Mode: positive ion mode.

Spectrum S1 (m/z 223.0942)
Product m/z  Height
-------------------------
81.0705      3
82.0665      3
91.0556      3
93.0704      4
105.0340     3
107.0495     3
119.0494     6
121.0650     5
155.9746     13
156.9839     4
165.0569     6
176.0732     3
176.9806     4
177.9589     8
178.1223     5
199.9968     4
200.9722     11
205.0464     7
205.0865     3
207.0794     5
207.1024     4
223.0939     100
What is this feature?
Ion formula probably C10H16NaO4+. The call may need more than this one scan. Observed at 95 s.

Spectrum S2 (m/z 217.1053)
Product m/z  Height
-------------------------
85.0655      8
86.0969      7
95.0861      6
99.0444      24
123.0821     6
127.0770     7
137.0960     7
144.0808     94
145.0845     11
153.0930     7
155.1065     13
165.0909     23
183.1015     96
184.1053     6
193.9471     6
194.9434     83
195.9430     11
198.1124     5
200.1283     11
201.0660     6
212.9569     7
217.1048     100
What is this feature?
By mass alone: 86.0969 C5H12N+. No confident formula. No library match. Observed at 93 s.

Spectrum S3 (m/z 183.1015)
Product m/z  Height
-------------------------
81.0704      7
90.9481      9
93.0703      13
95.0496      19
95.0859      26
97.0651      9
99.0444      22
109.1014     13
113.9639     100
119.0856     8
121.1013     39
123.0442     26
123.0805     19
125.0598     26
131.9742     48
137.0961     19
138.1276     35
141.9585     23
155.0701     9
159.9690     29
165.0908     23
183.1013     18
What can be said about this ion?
Likely formula C10H14O3 ([M+H]+, ion C10H15O3+). Observed at 95 s.
Peak assignments: 81.0704: C6H9+; 93.0703: C7H9+ (C3H6O3 lost); 95.0496: C6H7O+ (C4H8O2 lost); 95.0859: C7H11+ (C3H4O3 lost); 97.0651: C6H9O+ (C4H6O2 lost); 99.0444: C5H7O2+ (C5H8O lost); 109.1014: C8H13+ (C2H2O3 lost); 119.0856: C9H11+ (CH2O2 + H2O lost); 123.0442: C7H7O2+ (C3H8O lost); 123.0805: C8H11O+ (C2H4O2 lost); 125.0598: C7H9O2+ (C3H6O lost); 137.0961: C9H13O+ (CH2O2 lost); 155.0701: C8H11O3+ (C2H4 lost); 165.0908: C10H13O2+ (H2O lost); 183.1013: C10H15O3+ precursor

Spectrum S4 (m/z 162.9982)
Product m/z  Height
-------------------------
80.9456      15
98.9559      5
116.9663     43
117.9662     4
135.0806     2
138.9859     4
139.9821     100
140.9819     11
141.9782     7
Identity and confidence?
Reads as inorganic or metal-containing ion. Observed at 105 s.

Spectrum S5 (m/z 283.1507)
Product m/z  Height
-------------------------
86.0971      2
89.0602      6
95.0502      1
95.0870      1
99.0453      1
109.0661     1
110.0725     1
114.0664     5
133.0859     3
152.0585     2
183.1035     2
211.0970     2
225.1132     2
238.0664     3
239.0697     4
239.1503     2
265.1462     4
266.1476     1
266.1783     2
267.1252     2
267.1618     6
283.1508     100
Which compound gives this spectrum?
By mass alone: 109.0661 C7H9O+, 89.0602 C4H9O2+, 86.0971 C5H12N+. No confident formula. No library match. Observed at 100 s.

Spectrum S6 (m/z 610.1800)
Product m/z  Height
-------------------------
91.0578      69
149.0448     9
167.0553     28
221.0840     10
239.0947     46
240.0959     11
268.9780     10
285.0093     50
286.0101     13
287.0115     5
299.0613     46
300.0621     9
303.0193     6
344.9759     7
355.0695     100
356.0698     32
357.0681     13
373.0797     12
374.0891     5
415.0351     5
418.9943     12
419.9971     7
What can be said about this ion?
Reads as siloxane background ion. Observed at 95 s.

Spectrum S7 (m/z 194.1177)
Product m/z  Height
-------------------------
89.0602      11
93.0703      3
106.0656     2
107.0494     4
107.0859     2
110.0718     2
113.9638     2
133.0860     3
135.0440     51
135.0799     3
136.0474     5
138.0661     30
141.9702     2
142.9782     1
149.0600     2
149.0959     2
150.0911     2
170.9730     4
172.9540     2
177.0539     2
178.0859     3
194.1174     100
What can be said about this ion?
The ion is C11H16NO2+. This scan alone may not settle the call. Observed at 103 s.
Peak assignments: 93.0703: C7H9+; 106.0656: C7H8N+ (C4H8O2 lost); 107.0494: C7H7O+ (C4H9NO lost); 135.0440: C8H7O2+ (C3H9N lost); 135.0799: C9H11O+ (C2H5NO lost); 150.0911: C9H12NO+ (C2H4O lost); 178.0859: C10H12NO2+ (CH4 lost); 194.1174: C11H16NO2+ precursor

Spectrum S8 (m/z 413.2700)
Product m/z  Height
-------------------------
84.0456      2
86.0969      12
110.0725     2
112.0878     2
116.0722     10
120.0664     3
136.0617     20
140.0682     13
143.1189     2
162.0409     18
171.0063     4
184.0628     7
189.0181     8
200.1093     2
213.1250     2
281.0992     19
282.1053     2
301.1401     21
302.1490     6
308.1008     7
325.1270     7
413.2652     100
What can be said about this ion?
By mass alone: 143.1189 C7H15N2O+, 120.0664 C4H10NO3+, 86.0969 C5H12N+, 84.0456 C4H6NO+. No confident formula. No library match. Observed at 99 s.

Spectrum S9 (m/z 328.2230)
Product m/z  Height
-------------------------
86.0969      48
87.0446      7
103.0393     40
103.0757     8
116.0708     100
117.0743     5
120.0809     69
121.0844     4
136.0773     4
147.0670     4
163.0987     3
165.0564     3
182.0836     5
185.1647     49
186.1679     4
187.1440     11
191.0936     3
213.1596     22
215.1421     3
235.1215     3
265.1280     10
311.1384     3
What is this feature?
Tentatively Ile-Val-Pro, CCC(C)C(N)C(=O)NC(C(=O)N1CCCC1C(=O)O)C(C)C or a related isomer (C16H29N3O4, [M+H]+). Likely class: Carboxylic acids and derivatives. Observed at 100 s.
Peak assignments: 86.0969: C5H12N+; 87.0446: C4H7O2+; 103.0393: C4H7O3+; 103.0757: C5H11O2+; 116.0708: C5H10NO2+; 120.0809: C8H10N+; 185.1647: C10H21N2O+; 187.1440: C9H19N2O2+; 213.1596: C11H21N2O2+
Ranked candidates for C16H29N3O4 [M+H]+: Leu-Val-Pro, CC(C)CC(N)C(=O)NC(C(=O)N1CCCC1C(=O)O)C(C)C (7%); Val-Leu-Pro, CC(C)CC(NC(=O)C(N)C(C)C)C(=O)N1CCCC1C(=O)O (5%); Ile-Val-Pro, CCC(C)C(N)C(=O)NC(C(=O)N1CCCC1C(=O)O)C(C)C (4%); not listed (84%)

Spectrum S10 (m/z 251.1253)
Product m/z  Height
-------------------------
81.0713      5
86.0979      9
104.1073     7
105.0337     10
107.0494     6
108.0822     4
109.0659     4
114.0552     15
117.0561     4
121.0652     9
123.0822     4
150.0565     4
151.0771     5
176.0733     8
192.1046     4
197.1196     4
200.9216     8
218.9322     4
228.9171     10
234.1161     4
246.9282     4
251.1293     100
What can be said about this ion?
By mass alone: 114.0552 C5H8NO2+, 109.0659 C7H9O+, 104.1073 C5H14NO+. No confident formula. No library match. Observed at 98 s.

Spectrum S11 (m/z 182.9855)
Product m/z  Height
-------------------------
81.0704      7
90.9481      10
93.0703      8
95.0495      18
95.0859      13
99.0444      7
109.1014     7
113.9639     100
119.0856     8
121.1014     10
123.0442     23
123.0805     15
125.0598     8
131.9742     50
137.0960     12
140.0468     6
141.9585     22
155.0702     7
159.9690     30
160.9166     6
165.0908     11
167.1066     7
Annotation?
Likely iron adduct ion: FeC5H7N2O2+. Observed at 103 s.

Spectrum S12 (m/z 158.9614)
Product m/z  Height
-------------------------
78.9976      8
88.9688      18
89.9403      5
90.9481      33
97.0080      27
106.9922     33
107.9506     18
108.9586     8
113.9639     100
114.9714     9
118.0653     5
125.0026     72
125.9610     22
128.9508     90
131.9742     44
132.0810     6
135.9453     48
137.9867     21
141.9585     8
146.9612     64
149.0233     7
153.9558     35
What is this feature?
Reads as inorganic or metal-containing ion. Observed at 100 s.

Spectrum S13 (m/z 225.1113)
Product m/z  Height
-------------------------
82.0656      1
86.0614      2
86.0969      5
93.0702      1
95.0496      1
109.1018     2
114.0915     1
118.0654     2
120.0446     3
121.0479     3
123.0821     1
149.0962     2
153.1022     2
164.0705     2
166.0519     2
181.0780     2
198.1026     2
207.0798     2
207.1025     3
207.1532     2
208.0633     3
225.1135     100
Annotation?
Losses from the precursor: H2O to 207.1025, C5H8O4 to 93.0702. By mass alone: 118.0654 C8H8N+, 109.1018 C8H13+, 93.0702 C7H9+, 86.0969 C5H12N+, 82.0656 C5H8N+. No confident formula. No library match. Observed at 101 s.

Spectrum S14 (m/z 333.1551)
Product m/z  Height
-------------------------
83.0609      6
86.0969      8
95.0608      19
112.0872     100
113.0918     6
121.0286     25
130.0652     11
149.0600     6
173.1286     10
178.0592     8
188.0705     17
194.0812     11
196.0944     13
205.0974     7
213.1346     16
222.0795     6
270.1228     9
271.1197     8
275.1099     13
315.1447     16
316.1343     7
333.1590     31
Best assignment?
Tentatively CC(O)C(NC(=O)c1ccccc1O)C(=O)NCCc1cnc[nH]1 (C16H20N4O4, [M+H]+). Observed at 97 s.
Peak assignments: 83.0609: C4H7N2+; 86.0969: C5H12N+; 95.0608: C5H7N2+; 112.0872: C5H10N3+; 121.0286: C7H5O2+; 130.0652: C9H8N+; 149.0600: C9H9O2+; 173.1286: C8H17N2O2+; 188.0705: C11H10NO2+; 194.0812: C10H12NO3+; 205.0974: C11H13N2O2+; 213.1346: C9H17N4O2+; 270.1228: C15H16N3O2+ (CH5NO2 lost); 271.1197: C14H15N4O2+ (C2H6O2 lost); 315.1447: C16H19N4O3+ (H2O lost); 333.1590: C16H21N4O4+ precursor
Ranked candidates for C16H20N4O4 [M+H]+: CC(O)C(NC(=O)c1ccccc1O)C(=O)NCCc1cnc[nH]1 (51%); not listed (49%)

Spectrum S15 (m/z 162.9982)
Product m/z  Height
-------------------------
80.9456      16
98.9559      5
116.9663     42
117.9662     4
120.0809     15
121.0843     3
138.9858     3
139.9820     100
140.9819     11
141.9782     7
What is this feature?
Reads as inorganic or metal-containing ion. Observed at 99 s.

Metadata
Study organism: Homo sapiens
Mass spectrometer: Q Exactive
Study design: Soil collected beneath the left hip of two human corpses in a forensic decomposition study was sampled at multiple time points after placement. The design follows soil metabolite changes over days of decomposition, including before and after rupture.
Preparation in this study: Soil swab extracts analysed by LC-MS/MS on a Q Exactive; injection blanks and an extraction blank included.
This injection: setting: pine forest; time: 10 days since placement; material: soil beneath corpse left hip; health: post rupture; treatment: corpse decomposition
Title: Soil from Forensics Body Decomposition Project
